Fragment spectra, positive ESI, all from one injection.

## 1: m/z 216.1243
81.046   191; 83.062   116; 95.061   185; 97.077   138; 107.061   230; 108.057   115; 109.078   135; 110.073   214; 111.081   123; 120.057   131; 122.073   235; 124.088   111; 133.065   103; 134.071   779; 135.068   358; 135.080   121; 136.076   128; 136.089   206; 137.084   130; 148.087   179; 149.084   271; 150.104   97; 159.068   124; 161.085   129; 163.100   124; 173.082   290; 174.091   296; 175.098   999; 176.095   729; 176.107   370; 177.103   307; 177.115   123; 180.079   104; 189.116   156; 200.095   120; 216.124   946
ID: Ion formula C11H14N5+; adduct and structure open. This scan alone may not settle the call. Retention 400 s.

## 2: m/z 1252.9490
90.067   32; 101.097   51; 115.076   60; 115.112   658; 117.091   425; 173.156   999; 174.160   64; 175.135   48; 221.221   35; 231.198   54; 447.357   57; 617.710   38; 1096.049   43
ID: By mass alone: 117.091 C6H13O2+, 115.112 C7H15O+. Retention 402 s.

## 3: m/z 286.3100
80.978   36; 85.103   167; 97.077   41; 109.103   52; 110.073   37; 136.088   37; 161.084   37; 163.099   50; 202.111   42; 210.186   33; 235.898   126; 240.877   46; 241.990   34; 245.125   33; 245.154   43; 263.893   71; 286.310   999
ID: Tentative composition C18H40NO+. This scan alone may not settle the call. Retention 404 s.

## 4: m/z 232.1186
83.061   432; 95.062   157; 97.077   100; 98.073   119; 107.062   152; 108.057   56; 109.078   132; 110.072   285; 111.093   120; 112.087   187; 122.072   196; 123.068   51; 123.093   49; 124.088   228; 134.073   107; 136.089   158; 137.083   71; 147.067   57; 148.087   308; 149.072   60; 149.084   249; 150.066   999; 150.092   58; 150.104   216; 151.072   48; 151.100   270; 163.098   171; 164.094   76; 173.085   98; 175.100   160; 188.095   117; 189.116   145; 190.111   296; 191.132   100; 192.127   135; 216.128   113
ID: Tentative composition C11H14N5O+. Another ion of the same compound would help confirm this. Estimated probability 0.85. Retention 407 s.

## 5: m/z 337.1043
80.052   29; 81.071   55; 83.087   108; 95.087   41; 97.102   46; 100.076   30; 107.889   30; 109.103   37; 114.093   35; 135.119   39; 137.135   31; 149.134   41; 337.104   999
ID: Tentative composition C18H18NaO5+. Retention 409 s.

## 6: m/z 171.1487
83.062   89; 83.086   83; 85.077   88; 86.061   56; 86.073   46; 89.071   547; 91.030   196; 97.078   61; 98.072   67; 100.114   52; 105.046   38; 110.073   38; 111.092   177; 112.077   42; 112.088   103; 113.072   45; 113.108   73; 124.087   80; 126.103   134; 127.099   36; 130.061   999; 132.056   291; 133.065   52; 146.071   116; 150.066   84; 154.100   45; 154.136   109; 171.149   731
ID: Tentative composition C9H19N2O+. The call may need more than this one scan. Retention 409 s.

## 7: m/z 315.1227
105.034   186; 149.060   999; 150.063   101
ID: Likely Diethylene glycol dibenzoate, O=C(OCCOCCOC(=O)c1ccccc1)c1ccccc1 or a close isomer (C18H18O5, [M+H]+). Estimated probability 0.89. Retention 412 s.
Ranked candidates for C18H18O5 [M+H]+: Diethylene glycol dibenzoate, O=C(OCCOCCOC(=O)c1ccccc1)c1ccccc1, p=0.42; not listed, p=0.58

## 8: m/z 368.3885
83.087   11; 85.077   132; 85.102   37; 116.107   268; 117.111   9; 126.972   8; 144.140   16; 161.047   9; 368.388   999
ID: Tentative composition C24H50NO+. Estimated probability 0.57. Retention 415 s.
Ranked candidates for C24H49NO [M+H]+: N,N-dimethyldocosanamide, CCCCCCCCCCCCCCCCCCCCCC(=O)N(C)C, p=0.06; CCCCCCCCCCCCCCCCCCNC(=O)C(C)C(C)C (in silico), p=0.06; N-octadecylhexanamide, CCCCCCCCCCCCCCCCCCNC(=O)CCCCC, p=0.04; not listed, p=0.84

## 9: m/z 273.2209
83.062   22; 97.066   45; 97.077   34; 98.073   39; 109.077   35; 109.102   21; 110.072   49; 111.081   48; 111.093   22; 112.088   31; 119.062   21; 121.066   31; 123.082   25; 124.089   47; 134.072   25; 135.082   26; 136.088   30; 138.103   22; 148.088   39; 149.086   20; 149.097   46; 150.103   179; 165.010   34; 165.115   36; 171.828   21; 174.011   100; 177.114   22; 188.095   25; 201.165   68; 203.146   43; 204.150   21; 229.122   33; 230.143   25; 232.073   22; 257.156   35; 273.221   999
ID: Tentative composition C19H29O+. This scan alone may not settle the call. Retention 417 s.

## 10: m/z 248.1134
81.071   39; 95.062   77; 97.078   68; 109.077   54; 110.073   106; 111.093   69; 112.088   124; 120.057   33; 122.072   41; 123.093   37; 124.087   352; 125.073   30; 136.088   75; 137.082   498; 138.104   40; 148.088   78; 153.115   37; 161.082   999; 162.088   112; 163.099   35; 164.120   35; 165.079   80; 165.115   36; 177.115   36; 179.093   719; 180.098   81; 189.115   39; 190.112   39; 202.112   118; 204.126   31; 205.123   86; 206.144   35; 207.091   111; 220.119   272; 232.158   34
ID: Tentative composition C11H14N5O2+. Estimated probability 0.61. Retention 418 s.

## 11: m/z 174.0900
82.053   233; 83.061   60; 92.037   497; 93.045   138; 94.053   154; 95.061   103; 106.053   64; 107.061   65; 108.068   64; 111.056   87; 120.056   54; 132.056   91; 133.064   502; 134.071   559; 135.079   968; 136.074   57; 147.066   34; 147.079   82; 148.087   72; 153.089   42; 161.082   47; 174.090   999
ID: By mass alone: 134.071 C7H8N3+, 132.056 C7H6N3+, 120.056 C6H6N3+, 107.061 C6H7N2+. Retention 418 s.

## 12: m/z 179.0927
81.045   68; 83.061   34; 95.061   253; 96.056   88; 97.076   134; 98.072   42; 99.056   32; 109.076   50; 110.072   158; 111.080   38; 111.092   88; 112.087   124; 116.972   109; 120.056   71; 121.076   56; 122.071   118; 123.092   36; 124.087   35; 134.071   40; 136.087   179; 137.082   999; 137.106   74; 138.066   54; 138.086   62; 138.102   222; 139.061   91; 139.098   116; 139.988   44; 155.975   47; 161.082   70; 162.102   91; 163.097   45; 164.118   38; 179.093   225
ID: Likely formula C8H10N4O ([M+H]+, ion C8H11N4O+). Estimated probability 0.83. Retention 419 s.

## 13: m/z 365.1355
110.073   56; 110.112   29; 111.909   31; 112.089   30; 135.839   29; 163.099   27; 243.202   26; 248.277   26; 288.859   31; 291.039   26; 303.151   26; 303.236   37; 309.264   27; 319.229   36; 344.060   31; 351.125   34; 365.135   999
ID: Ion formula C20H22NaO5+; adduct and structure open. Another ion of the same compound would help confirm this. Retention 423 s.

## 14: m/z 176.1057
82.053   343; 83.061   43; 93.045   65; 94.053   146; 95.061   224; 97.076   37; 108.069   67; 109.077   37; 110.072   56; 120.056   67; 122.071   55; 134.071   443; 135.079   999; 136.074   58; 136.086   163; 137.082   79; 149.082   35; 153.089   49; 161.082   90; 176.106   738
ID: Tentative composition C11H14NO+. The call may need more than this one scan. Retention 424 s.

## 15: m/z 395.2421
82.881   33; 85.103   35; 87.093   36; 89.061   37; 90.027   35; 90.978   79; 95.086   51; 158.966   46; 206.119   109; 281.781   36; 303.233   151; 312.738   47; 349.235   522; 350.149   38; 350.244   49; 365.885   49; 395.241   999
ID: Tentative composition C20H36NaO6+. Estimated probability 0.66. Retention 425 s.

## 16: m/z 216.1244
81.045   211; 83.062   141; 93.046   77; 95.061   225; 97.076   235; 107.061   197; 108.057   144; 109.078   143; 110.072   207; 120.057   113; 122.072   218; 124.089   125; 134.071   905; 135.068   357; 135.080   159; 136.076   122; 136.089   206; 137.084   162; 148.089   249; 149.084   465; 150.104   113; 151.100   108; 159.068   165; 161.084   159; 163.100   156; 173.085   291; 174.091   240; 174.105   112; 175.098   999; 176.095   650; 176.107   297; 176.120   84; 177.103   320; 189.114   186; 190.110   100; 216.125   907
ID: Tentative composition C11H14N5+. The call may need more than this one scan. Retention 426 s.

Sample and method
Organism listed for the study: Bike
Mass spectrometer: Q Exactive
Study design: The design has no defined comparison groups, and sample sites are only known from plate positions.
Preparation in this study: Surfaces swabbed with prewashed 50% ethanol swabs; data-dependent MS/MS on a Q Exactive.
Setting: bike and helmet surfaces
Extract: 50% ethanol swab
Material: swab of bike, helmet or lock surface
Study: Wide MS Course Human Habitat Group 1
Repository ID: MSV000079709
